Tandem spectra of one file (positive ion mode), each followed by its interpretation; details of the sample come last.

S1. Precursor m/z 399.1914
strong (>30%): 174.091 [C11H12NO+]
medium (5-30%): 399.188 [C22H27N2O5+ precursor] 397.212 397.173 367.202 281.165 [C18H21N2O+] 255.149 [C16H19N2O+] 238.144 [C13H20NO3+] 226.143 [C12H20NO3+] 202.123 [C13H16NO+] 200.108 [C13H14NO+] 176.071 [C10H10NO2+] 175.095 160.076 [C10H10NO+] 159.068 110.097 [C7H12N+] 108.081 [C7H10N+]
weak (<5%): 367.164 [C21H23N2O4+] 283.144 [C17H19N2O2+] 239.148 236.128 224.128 217.097 166.086 144.081 129.055 [C6H9O3+] 115.039 [C5H7O3+] 75.044 [C3H7O2+]
Best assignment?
Ion C22H27N2O5+, likely [M+H]+ of C22H26N2O5; structure open. Observed at 15.1 min.

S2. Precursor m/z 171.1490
strong (>30%): 171.149 [C9H19N2O+ precursor] 89.071 [C3H9N2O+] 72.045 [C3H6NO+]
medium (5-30%): 83.086 [C6H11+]
weak (<5%): 153.066 148.977 146.962 125.096 111.055 109.101 90.074 88.953 88.076 84.089 73.048 58.066 55.055 [C4H7+]
What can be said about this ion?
Ion C9H19N2O+, likely [M+H]+ of C9H18N2O; structure open. Observed at 15.1 min.
Chance of each structure for C9H18N2O [M+H]+: 3-Cyclohexyl-1,1-dimethylurea, CN(C)C(=O)NC1CCCCC1, p=14%; something else, p=86%

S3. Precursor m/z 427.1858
strong (>30%): 427.186 [C23H27N2O6+ precursor]
medium (5-30%): 297.123 [C17H17N2O3+] 292.156 [C19H20N2O+•] 263.118 [C17H15N2O+]
weak (<5%): 412.161 [C22H24N2O6+•] 411.153 400.193 399.192 [C22H27N2O5+] 396.162 395.160 [C22H23N2O5+] 383.159 [C21H23N2O5+] 367.166 [C21H23N2O4+] 351.171 [C21H23N2O3+] 339.134 [C19H19N2O4+] 335.137 [C20H19N2O3+] 321.124 [C19H17N2O3+] 309.159 [C19H21N2O2+] 307.144 [C19H19N2O2+] 307.108 [C18H15N2O3+] 298.126 294.137 [C18H18N2O2+•] 293.161 279.147 279.113 [C17H15N2O2+] 265.097 [C16H13N2O2+] 264.120 239.116 [C12H17NO4+•] 238.109 [C15H14N2O+•]
Best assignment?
Ion C23H27N2O6+, likely [M+H]+ of C23H26N2O6; structure open. Observed at 15.1 min.

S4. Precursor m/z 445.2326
strong (>30%): 445.234 [C24H33N2O6+ precursor]
medium (5-30%): 443.218 190.086 [C11H12NO2+]
weak (<5%): 427.226 [C24H31N2O5+] 415.228 414.213 413.208 [C23H29N2O5+] 399.193 [C22H27N2O5+] 302.159 301.155 [C17H21N2O3+] 229.098 [C13H13N2O2+] 224.129 210.113 [C11H16NO3+] 206.081 [C11H12NO3+] 204.104 202.085 [C12H12NO2+] 191.090 188.071 174.091 [C11H12NO+] 160.076 [C10H10NO+] 155.070 [C8H11O3+] 139.076 133.086 123.081 [C8H11O+] 115.039 108.081 95.049 [C6H7O+] 75.045 [C3H7O2+]
What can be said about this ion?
Ion C24H33N2O6+, likely [M+H]+ of C24H32N2O6; structure open. Observed at 15.1 min.

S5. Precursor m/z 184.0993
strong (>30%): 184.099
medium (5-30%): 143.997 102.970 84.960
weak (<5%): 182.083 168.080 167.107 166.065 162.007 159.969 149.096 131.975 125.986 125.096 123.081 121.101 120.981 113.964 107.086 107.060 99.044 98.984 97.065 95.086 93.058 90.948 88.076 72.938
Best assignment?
Fragments with one fitting formula: 121.101 C9H13+. Formula: undetermined. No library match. Observed at 15.1 min.

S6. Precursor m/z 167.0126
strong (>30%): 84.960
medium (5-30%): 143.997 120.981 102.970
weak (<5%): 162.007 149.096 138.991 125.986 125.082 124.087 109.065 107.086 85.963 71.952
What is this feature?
Likely inorganic or metal-containing ion. Observed at 15.1 min.

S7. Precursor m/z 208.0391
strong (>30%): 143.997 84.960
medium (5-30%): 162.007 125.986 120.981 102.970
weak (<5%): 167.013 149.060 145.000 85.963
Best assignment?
Reads as calcium adduct ion (CaC7H10N3O2+). Observed at 15.1 min.

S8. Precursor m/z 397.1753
strong (>30%): 397.175 [C22H25N2O5+ precursor] 333.123 [C20H17N2O3+]
medium (5-30%): 365.149 [C21H21N2O4+] 351.134 [C20H19N2O4+] 337.154 [C20H21N2O3+] 334.127 305.128 [C19H17N2O2+] 305.091 277.133 [C18H17N2O+] 277.096 [C17H13N2O2+] 276.089 [C17H12N2O2+•] 174.091 [C11H12NO+]
weak (<5%): 367.161 366.155 352.138 338.157 335.134 331.108 [C20H15N2O3+] 309.122 [C18H17N2O3+] 306.133 304.119 [C16H18NO5+] 291.112 [C18H15N2O2+] 278.138 249.139 [C17H17N2+] 249.102 [C16H13N2O+] 238.144 [C13H20NO3+] 226.143 200.107 [C13H14NO+]
Identity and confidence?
Ion C22H25N2O5+, likely [M+H]+ of C22H24N2O5; structure open. Observed at 15.1 min.

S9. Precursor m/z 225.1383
strong (>30%): 225.138 [C15H17N2+ precursor] 184.099 [C12H12N2+•] 183.092 [C12H11N2+]
medium (5-30%): 211.123 [C14H15N2+] 182.084 [C12H10N2+•] 166.065 [C12H8N+] 110.097 [C7H12N+]
weak (<5%): 212.126 210.115 194.118 185.108 [C12H13N2+] 181.170 171.102 168.102 168.079 167.071 162.007 160.986 159.968 156.081 143.996 128.143 121.101 108.081 101.950 90.976 84.960 56.050
Annotation?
Ion formula probably C15H17N2+. This spectrum alone may not be enough to confirm it. Observed at 15.1 min.

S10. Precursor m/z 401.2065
strong (>30%): 401.207 [C22H29N2O5+ precursor]
medium (5-30%): 399.233 253.134 [C16H17N2O+] 241.134 [C15H17N2O+] 174.091 [C11H12NO+]
weak (<5%): 399.180 384.202 383.196 [C22H27N2O4+] 369.181 [C21H25N2O4+] 357.217 [C21H29N2O3+] 341.186 [C20H25N2O3+] 341.148 [C19H21N2O4+] 267.150 [C17H19N2O+] 239.150 238.144 [C13H20NO3+] 226.144 [C12H20NO3+] 224.129 [C12H18NO3+] 208.133 [C12H18NO2+] 200.094 [C12H12N2O+•] 190.086 [C11H12NO2+] 187.087 [C11H11N2O+] 175.094 160.076 [C10H10NO+] 158.060 [C10H8NO+] 144.081 [C10H10N+] 123.081 [C8H11O+] 115.039 [C5H7O3+] 110.097 [C7H12N+]
Best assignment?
Ion C22H29N2O5+, likely [M+H]+ of C22H28N2O5; structure open. Observed at 15.1 min.
Chance of each structure for C22H28N2O5 [M+H]+: Reserpic acid, COc1ccc2c3c([nH]c2c1)C1CC2C(CC(O)C(OC)C2C(=O)O)CN1CC3, p=21%; 11-O-Demethyl-17-O-deacetylvindoline, CCC12C=CCN3CCC4(c5ccc(O)cc5N(C)C4C(O)(C(=O)OC)C1O)C32, p=4%; CCC1C[N+]2([O-])CCC3(C(=O)Nc4ccccc43)C2CC1C(=COC)C(=O)OC, p=3%; something else, p=72%

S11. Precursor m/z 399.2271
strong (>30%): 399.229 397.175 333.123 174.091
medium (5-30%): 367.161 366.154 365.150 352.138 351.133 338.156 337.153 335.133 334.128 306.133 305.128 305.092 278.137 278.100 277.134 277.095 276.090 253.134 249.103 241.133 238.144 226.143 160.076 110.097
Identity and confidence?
Composition C23H31N2O4+; not identified further. Much of the strong signal is not assigned to this ion. Observed at 15.1 min.

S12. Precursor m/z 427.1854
strong (>30%): 427.186 [C23H27N2O6+ precursor]
medium (5-30%): 297.123 [C17H17N2O3+] 292.157 [C19H20N2O+•] 263.118 [C17H15N2O+]
weak (<5%): 412.160 411.153 [C22H23N2O6+] 400.194 399.191 [C22H27N2O5+] 395.160 [C22H23N2O5+] 383.202 383.160 [C21H23N2O5+] 367.166 [C21H23N2O4+] 351.170 [C21H23N2O3+] 339.133 [C19H19N2O4+] 311.138 [C18H19N2O3+] 310.163 309.159 [C19H21N2O2+] 307.107 [C18H15N2O3+] 298.127 294.135 [C15H20NO5+] 293.160 281.091 [C16H13N2O3+] 279.148 [C18H19N2O+] 279.113 [C17H15N2O2+] 265.097 [C16H13N2O2+] 264.121 239.117 [C15H15N2O+] 238.110 [C15H14N2O+•]
Identity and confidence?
Ion C23H27N2O6+, likely [M+H]+ of C23H26N2O6; structure open. Observed at 15.1 min.

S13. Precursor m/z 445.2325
strong (>30%): 445.234 [C24H33N2O6+ precursor]
medium (5-30%): 443.219 190.086 [C11H12NO2+]
weak (<5%): 427.228 414.209 413.207 [C23H29N2O5+] 399.190 [C22H27N2O5+] 327.171 301.154 [C17H21N2O3+] 283.145 245.128 238.144 229.097 [C13H13N2O2+] 210.113 [C11H16NO3+] 208.133 206.082 [C11H12NO3+] 202.087 [C12H12NO2+] 191.089 188.071 [C11H10NO2+] 176.071 175.063 174.091 [C11H12NO+] 160.076 [C10H10NO+] 155.071 [C8H11O3+] 152.107 123.080 95.049 [C6H7O+] 89.060
Identity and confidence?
Ion C24H33N2O6+, likely [M+H]+ of C24H32N2O6; structure open. Observed at 15.1 min.

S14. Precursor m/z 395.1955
strong (>30%): 395.198 [C23H27N2O4+ precursor] 365.149 [C21H21N2O4+] 351.133 [C20H19N2O4+] 337.154 [C20H21N2O3+] 333.123 [C20H17N2O3+] 305.128 [C19H17N2O2+] 277.133 [C18H17N2O+] 276.089 [C17H12N2O2+•]
medium (5-30%): 380.172 366.155 334.131 [C20H18N2O3+•] 331.105 309.123 [C18H17N2O3+] 306.134 305.092 291.110 277.097 [C17H13N2O2+] 267.113 [C16H15N2O2+] 249.140 [C17H17N2+] 249.101 [C16H13N2O+] 174.092 [C11H12NO+]
weak (<5%): 349.156 [C21H21N2O3+] 349.118 337.118 335.139 320.149 281.163 279.150
Best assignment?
Ion C23H27N2O4+, likely [M+H]+ of C23H26N2O4; structure open. Observed at 15.2 min.

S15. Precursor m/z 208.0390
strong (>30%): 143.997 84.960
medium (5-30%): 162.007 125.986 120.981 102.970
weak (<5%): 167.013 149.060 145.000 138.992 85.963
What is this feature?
Reads as calcium adduct ion (CaC7H10N3O2+). Observed at 15.2 min.

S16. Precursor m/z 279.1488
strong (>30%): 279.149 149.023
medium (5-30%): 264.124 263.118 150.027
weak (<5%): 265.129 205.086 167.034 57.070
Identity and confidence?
Tentative formulas, best first: C10H23N4O3S+, score 0.38. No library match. Observed at 15.2 min.

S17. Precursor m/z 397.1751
strong (>30%): 397.174 [C22H25N2O5+ precursor]
medium (5-30%): 395.197 366.153 365.149 [C21H21N2O4+] 351.134 [C20H19N2O4+] 337.154 [C20H21N2O3+] 334.129 333.123 [C20H17N2O3+] 305.128 [C19H17N2O2+] 305.091 277.133 [C18H17N2O+] 277.096 [C17H13N2O2+] 276.090 [C17H12N2O2+•] 174.091 [C11H12NO+]
weak (<5%): 367.162 352.137 338.157 337.118 [C19H17N2O4+] 335.134 309.123 [C18H17N2O3+] 306.131 278.136 257.130 [C15H17N2O2+] 255.113 [C15H15N2O2+] 249.139 [C17H17N2+] 249.101 [C13H15NO4+•] 200.107 [C13H14NO+] 160.076 [C10H10NO+]
Identity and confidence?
Ion C22H25N2O5+, likely [M+H]+ of C22H24N2O5; structure open. Observed at 15.2 min.

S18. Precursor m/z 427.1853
strong (>30%): 427.186 [C23H27N2O6+ precursor]
medium (5-30%): 297.123 [C17H17N2O3+] 292.156 263.118 [C17H15N2O+]
weak (<5%): 412.159 411.155 [C22H23N2O6+] 399.192 [C22H27N2O5+] 396.162 395.160 [C22H23N2O5+] 383.161 [C21H23N2O5+] 367.164 [C21H23N2O4+] 353.185 [C21H25N2O3+] 351.170 [C21H23N2O3+] 339.134 [C19H19N2O4+] 321.121 309.159 [C19H21N2O2+] 307.144 [C19H19N2O2+] 307.107 [C18H15N2O3+] 298.128 294.134 [C15H20NO5+] 293.160 281.092 [C16H13N2O3+] 279.146 279.112 [C17H15N2O2+] 265.098 [C16H13N2O2+] 264.122 262.110 238.110 [C15H14N2O+•]
Which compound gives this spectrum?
Ion C23H27N2O6+, likely [M+H]+ of C23H26N2O6; structure open. Observed at 15.2 min.

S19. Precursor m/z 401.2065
strong (>30%): 401.208 [C22H29N2O5+ precursor]
medium (5-30%): 399.238 399.183 385.210 383.198 [C22H27N2O4+] 383.150 341.149 [C19H21N2O4+] 330.109 315.087 253.134 [C16H17N2O+] 190.086 [C11H12NO2+] 174.091 [C11H12NO+] 167.070 [C9H11O3+] 110.097 [C7H12N+]
weak (<5%): 386.220 283.180 [C18H23N2O+] 257.129 [C15H17N2O2+] 255.150 [C16H19N2O+] 247.097 [C14H15O4+] 241.134 [C15H17N2O+] 238.143 [C13H20NO3+] 217.085 [C13H13O3+] 200.094 [C12H12N2O+•] 176.071 [C10H10NO2+] 175.095 160.076 [C10H10NO+] 107.049 [C7H7O+] 89.060
Identity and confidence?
Ion C22H29N2O5+, likely [M+H]+ of C22H28N2O5; structure open. Observed at 15.2 min.

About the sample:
Organism: Mitragyna speciosa
Instrument: Q Exactive Plus
Strain: red vein
Method: positive mode, Q Exactive Plus
Material: leaf
Project: Mitragyna speciosa alkaloid fraction from MeOH crude extract
Tags: Natural Product
